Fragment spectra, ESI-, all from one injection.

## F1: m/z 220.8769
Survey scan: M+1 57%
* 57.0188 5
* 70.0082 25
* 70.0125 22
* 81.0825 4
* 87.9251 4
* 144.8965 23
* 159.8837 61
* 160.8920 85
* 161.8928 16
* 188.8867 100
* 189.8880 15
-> Reads as inorganic or metal-containing ion. Confidence 0.80. It comes off at 8.2 min. Energy setting: 21.5.

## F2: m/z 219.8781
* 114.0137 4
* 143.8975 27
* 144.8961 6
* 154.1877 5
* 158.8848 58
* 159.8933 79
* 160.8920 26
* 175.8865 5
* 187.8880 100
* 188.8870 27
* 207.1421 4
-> Reads as inorganic or metal-containing ion. Confidence 0.80. It comes off at 8.2 min. Energy setting: 21.5.

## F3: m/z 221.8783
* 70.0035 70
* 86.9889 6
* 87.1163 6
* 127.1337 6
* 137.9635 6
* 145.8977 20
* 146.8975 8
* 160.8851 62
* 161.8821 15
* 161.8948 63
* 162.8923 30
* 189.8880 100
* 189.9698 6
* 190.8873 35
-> Reads as inorganic or metal-containing ion. Confidence 0.80. It comes off at 8.2 min. Energy setting: 21.5.

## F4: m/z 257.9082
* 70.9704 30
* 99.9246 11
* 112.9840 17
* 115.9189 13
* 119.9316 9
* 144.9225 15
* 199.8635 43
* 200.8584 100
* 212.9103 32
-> Reads as inorganic or metal-containing ion. Confidence 0.80. It comes off at 8.2 min. Energy setting: 21.5.

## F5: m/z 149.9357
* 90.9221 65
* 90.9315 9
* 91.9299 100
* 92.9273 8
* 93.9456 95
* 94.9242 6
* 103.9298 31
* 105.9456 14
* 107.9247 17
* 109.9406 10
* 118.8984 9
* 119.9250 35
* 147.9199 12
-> Reads as inorganic or metal-containing ion. Confidence 0.80. It comes off at 8.2 min. Energy setting: 21.5.

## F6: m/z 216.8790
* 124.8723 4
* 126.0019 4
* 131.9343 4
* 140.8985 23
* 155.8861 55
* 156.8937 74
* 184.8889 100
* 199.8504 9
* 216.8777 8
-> Reads as inorganic or metal-containing ion. Confidence 0.80. It comes off at 8.2 min. Energy setting: 21.5.

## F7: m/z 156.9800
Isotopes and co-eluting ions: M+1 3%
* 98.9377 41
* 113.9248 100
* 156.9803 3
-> Reads as inorganic or metal-containing ion. Confidence 0.80. It comes off at 8.2 min. Energy setting: 21.5.

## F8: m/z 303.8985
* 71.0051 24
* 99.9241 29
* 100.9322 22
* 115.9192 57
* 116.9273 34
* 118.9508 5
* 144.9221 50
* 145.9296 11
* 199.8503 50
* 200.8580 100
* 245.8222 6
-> Reads as inorganic or metal-containing ion. Confidence 0.80. It comes off at 8.2 min. Energy setting: 21.5.

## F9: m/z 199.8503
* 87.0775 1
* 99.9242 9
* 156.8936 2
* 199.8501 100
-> Reads as inorganic or metal-containing ion. A better scan would help confirm this. Confidence 0.78. It comes off at 8.2 min. Energy setting: 21.5.

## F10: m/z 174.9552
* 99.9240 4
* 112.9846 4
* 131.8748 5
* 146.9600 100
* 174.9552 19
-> Tentative composition C4ClN2O4-. Confidence 0.63. It comes off at 8.2 min. Energy setting: 21.5.
Peak formulas, by exact mass: 174.9552 precursor; 146.9600 C3ClN2O3- (loss of CO)
Candidates for C4HClN2O4 [M-H]-, with the chance of each: 1-chloro-1,3-diazinane-2,4,5,6-tetrone, O=C1NC(=O)N(Cl)C(=O)C1=O 0.13; O=C1NC(=O)C(=O)N(Cl)C1=O (in silico) 0.09; something else 0.78

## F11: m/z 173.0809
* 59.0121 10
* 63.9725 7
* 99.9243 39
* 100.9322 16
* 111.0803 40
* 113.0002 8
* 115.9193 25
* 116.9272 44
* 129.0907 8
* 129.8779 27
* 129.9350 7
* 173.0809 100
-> Reads as inorganic or metal-containing ion. A better scan would help confirm this. Confidence 0.78. It comes off at 8.2 min. Energy setting: 21.5.

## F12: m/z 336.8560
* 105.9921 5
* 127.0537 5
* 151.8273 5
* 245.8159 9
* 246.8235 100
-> Reads as inorganic or metal-containing ion. Confidence 0.80. It comes off at 8.2 min. Energy setting: 21.5.

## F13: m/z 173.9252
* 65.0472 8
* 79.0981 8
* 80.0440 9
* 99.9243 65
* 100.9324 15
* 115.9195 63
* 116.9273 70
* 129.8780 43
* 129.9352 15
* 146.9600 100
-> Reads as inorganic or metal-containing ion. Confidence 0.80. It comes off at 8.2 min. Energy setting: 21.5.

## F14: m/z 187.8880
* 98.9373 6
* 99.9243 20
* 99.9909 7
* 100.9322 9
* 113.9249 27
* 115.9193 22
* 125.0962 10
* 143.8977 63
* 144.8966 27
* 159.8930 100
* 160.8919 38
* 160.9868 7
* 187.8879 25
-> Reads as inorganic or metal-containing ion. Confidence 0.80. It comes off at 8.3 min. Energy setting: 21.5.

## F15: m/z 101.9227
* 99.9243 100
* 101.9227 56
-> Reads as inorganic or metal-containing ion. A better scan would help confirm this. Confidence 0.78. The spectrum may be mixed. It comes off at 8.3 min. Energy setting: 21.5.

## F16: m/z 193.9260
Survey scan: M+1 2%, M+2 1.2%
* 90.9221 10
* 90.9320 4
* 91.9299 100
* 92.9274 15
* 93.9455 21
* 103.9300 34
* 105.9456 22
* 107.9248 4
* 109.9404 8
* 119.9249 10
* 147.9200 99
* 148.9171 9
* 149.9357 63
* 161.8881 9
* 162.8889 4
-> Reads as inorganic or metal-containing ion. Confidence 0.80. It comes off at 8.3 min. Energy setting: 21.5.

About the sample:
Organism: Solanum lycopersicum
Instrument: Thermo Q Exactive Plus Orbitrap
Strain: Moneymaker
Treatment: hypoxia (48 h waterlogging)
Material: roots
Method: C30 reversed phase, negative mode
Extract: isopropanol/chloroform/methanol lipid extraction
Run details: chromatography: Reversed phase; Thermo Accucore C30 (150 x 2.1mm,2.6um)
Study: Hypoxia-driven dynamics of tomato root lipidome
